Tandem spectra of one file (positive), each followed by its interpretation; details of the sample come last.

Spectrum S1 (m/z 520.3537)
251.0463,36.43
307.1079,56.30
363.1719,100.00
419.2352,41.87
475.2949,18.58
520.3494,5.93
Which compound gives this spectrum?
[M+NH4]+ of C30H47O4P; best candidate, uncertain: bis(2,4-ditert-butylphenyl) ethyl phosphate, CCOP(=O)(Oc1ccc(C(C)(C)C)cc1C(C)(C)C)Oc1ccc(C(C)(C)C)cc1C(C)(C)C. Retention time: 354 s.
Peak assignments: m/z 520.3494 C30H51NO4P+ precursor; m/z 419.2352 C24H36O4P+; m/z 363.1719 C20H28O4P+; m/z 251.0463 C12H12O4P+
Possible structures for C30H47O4P [M+NH4]+ (probability): bis(2,4-ditert-butylphenyl) ethyl phosphate, CCOP(=O)(Oc1ccc(C(C)(C)C)cc1C(C)(C)C)Oc1ccc(C(C)(C)C)cc1C(C)(C)C: 0.64; not listed: 0.36

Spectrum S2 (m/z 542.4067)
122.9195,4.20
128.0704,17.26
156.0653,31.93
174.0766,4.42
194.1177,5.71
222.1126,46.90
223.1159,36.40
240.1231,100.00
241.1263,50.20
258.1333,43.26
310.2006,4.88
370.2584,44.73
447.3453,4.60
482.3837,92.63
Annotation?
C30H56NO7+; most likely C30H55NO7 as [M+H]+. No structure assigned. Retention time: 351 s.
Peak assignments: m/z 482.3837 C28H52NO5+ (loss of C2H4O2); m/z 447.3453 C28H47O4+ (loss of C2H9NO3); m/z 370.2584 C20H36NO5+; m/z 310.2006 C17H28NO4+; m/z 258.1333 C12H20NO5+; m/z 240.1231 C12H18NO4+; m/z 222.1126 C12H16NO3+; m/z 194.1177 C11H16NO2+; m/z 174.0766 C7H12NO4+; m/z 156.0653 C7H10NO3+; m/z 128.0704 C6H10NO2+

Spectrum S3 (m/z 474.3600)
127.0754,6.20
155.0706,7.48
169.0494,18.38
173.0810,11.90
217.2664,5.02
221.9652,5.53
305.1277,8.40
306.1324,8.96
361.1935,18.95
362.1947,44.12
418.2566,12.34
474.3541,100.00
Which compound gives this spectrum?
Small ions: 155.0706 C8H11O3+, 127.0754 C7H11O2+. No confident formula. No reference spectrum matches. Retention time: 357 s.

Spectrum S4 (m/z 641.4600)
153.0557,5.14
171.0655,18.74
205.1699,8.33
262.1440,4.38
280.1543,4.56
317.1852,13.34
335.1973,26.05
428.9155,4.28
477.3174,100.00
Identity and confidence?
No confident formula. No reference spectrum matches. Retention time: 355 s.

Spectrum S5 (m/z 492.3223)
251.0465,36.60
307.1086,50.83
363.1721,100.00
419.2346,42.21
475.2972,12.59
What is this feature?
[M+NH4]+ of C28H43O4P; best candidate, uncertain: bis(2,4-ditert-butylphenyl) hydrogen phosphate, CC(C)(C)c1ccc(OP(=O)(O)Oc2ccc(C(C)(C)C)cc2C(C)(C)C)c(C(C)(C)C)c1. Class: Organic phosphoric acids and derivatives. Retention time: 355 s.
Peak assignments: m/z 475.2972 C28H44O4P+ (loss of NH3); m/z 419.2346 C24H36O4P+ (loss of C4H11N); m/z 363.1721 C20H28O4P+; m/z 307.1086 C16H20O4P+; m/z 251.0465 C12H12O4P+
Possible structures for C28H43O4P [M+NH4]+ (probability): bis(2,4-ditert-butylphenyl) hydrogen phosphate, CC(C)(C)c1ccc(OP(=O)(O)Oc2ccc(C(C)(C)C)cc2C(C)(C)C)c(C(C)(C)C)c1: 0.64; bis(2,6-ditert-butylphenyl) hydrogen phosphate, CC(C)(C)c1cccc(C(C)(C)C)c1OP(=O)(O)Oc1c(C(C)(C)C)cccc1C(C)(C)C: 0.04; bis(3,5-ditert-butylphenyl) hydrogen phosphate, CC(C)(C)c1cc(OP(=O)(O)Oc2cc(C(C)(C)C)cc(C(C)(C)C)c2)cc(C(C)(C)C)c1: 0.03; not listed: 0.29

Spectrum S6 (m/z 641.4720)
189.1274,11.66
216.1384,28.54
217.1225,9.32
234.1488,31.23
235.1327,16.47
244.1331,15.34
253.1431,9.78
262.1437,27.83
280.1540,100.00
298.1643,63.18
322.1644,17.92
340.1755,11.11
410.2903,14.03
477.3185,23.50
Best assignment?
Tentative composition C35H65N2O8+. Retention time: 353 s.
Peak assignments: m/z 477.3185 C23H45N2O8+; m/z 410.2903 C23H40NO5+; m/z 340.1755 C17H26NO6+; m/z 322.1644 C17H24NO5+; m/z 298.1643 C15H24NO5+; m/z 280.1540 C15H22NO4+; m/z 262.1437 C15H20NO3+; m/z 253.1431 C14H21O4+; m/z 244.1331 C15H18NO2+; m/z 235.1327 C14H19O3+; m/z 234.1488 C14H20NO2+; m/z 217.1225 C14H17O2+; m/z 216.1384 C14H18NO+; m/z 189.1274 C13H17O+

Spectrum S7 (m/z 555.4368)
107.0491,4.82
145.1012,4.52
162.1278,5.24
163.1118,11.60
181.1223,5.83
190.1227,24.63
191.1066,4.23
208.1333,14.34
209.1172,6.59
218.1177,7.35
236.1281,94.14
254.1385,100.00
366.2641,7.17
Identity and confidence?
Tentative composition C31H59N2O6+. Retention time: 354 s.
Peak assignments: m/z 366.2641 C21H36NO4+; m/z 254.1385 C13H20NO4+; m/z 236.1281 C13H18NO3+; m/z 218.1177 C13H16NO2+; m/z 209.1172 C12H17O3+; m/z 208.1333 C12H18NO2+; m/z 191.1066 C12H15O2+; m/z 190.1227 C12H16NO+; m/z 181.1223 C11H17O2+; m/z 163.1118 C11H15O+; m/z 162.1278 C11H16N+; m/z 145.1012 C11H13+; m/z 107.0491 C7H7O+

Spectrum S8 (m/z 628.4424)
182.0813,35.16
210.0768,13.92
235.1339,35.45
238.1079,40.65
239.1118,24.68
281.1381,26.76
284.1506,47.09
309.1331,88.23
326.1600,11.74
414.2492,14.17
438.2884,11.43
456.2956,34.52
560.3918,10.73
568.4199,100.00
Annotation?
C34H62NO9+; most likely C34H61NO9 as [M+H]+. No structure assigned. This scan alone may not settle the call. Retention time: 352 s.
Peak assignments: m/z 568.4199 C32H58NO7+ (loss of C2H4O2); m/z 456.2956 C24H42NO7+; m/z 414.2492 C21H36NO7+; m/z 326.1600 C16H24NO6+; m/z 309.1331 C16H21O6+; m/z 284.1506 C14H22NO5+; m/z 281.1381 C15H21O5+; m/z 239.1118 C9H19O7+; m/z 238.1079 C12H16NO4+; m/z 235.1339 C14H19O3+; m/z 210.0768 C10H12NO4+; m/z 182.0813 C9H12NO3+

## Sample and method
MS platform: Q-Exactive
Run details: run type: blank
Study: Corn Time Laps II
Tags: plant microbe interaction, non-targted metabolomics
